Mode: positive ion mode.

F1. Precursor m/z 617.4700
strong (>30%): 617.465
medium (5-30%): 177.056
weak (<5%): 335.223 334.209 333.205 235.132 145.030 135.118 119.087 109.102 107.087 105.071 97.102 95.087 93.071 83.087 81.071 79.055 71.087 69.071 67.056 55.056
Fragments with one fitting formula: 109.102 C8H13+, 97.102 C7H13+, 79.055 C6H7+, 69.071 C5H9+. No formula scored well. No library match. Observed at 8.4 min.

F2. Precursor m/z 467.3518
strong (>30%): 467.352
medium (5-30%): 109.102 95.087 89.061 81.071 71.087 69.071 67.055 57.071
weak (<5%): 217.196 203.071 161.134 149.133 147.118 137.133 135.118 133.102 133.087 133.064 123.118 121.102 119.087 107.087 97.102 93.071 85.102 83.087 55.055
Fragments with one fitting formula: 161.134 C12H17+, 149.133 C11H17+, 147.118 C11H15+, 137.133 C10H17+, 135.118 C10H15+, 133.102 C10H13+, 133.087 C6H13O3+, 123.118 C9H15+, 119.087 C9H11+, 109.102 C8H13+, 107.087 C8H11+, 97.102 C7H13+, 95.087 C7H11+, 93.071 C7H9+, 89.061 C4H9O2+, 85.102 C6H13+, 83.087 C6H11+, 81.071 C6H9+, 71.087 C5H11+, 69.071 C5H9+, 67.055 C5H7+, 57.071 C4H9+, 55.055 C4H7+. No formula scored well. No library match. Observed at 8.4 min.

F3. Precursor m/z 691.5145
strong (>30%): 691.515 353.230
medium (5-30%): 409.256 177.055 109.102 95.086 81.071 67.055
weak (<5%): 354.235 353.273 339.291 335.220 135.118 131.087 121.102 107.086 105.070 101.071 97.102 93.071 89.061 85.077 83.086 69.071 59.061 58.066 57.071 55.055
Fragments with one fitting formula: 109.102 C8H13+, 97.102 C7H13+, 95.086 C7H11+, 93.071 C7H9+, 83.086 C6H11+, 81.071 C6H9+, 69.071 C5H9+, 67.055 C5H7+. No formula scored well. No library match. Observed at 8.4 min.

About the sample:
Source: Euphorbiaceae
Mass spectrometer: Q-Exactive Plus
Preparation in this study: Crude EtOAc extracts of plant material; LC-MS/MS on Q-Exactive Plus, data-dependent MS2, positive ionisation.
Setting: New Caledonia
Method: Q-Exactive Plus, ddMS2, positive mode
Material: plant crude extract
Extract: ethyl acetate
Data set: New Caledonian Euphorbiaceae part2
Accession: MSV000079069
